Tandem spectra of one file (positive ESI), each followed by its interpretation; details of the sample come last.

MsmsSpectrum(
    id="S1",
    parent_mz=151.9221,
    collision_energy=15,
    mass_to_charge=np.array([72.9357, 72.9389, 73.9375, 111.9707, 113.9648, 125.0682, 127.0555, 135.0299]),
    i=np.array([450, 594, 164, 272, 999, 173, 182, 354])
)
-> Reads as inorganic or metal-containing ion. This scan alone may not settle the call. Observed at 14.5 min.

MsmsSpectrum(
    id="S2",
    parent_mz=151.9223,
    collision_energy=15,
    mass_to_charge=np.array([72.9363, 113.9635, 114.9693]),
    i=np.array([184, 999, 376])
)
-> Reads as inorganic or metal-containing ion. Observed at 14.6 min.

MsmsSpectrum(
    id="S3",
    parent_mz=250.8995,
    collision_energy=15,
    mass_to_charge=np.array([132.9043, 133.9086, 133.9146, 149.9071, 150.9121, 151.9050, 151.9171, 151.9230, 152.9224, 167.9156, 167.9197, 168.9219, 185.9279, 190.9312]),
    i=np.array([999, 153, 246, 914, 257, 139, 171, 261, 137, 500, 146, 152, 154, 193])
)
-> Reads as inorganic or metal-containing ion. Observed at 14.6 min.

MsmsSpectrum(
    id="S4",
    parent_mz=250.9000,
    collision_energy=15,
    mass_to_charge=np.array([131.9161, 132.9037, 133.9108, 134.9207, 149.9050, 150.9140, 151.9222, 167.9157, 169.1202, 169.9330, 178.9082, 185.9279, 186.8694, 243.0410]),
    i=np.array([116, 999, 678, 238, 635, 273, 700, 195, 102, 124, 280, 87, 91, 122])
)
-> Reads as inorganic or metal-containing ion. This scan alone may not settle the call. Observed at 15.0 min.

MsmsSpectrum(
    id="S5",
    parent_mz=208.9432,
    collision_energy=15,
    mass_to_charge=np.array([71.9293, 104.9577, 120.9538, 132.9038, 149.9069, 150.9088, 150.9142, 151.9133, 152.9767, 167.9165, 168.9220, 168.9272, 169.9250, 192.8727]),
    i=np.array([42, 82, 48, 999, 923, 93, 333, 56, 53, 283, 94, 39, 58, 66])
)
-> Reads as inorganic or metal-containing ion. Observed at 15.0 min.

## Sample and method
MS platform: Waters SYNAPT G2-S
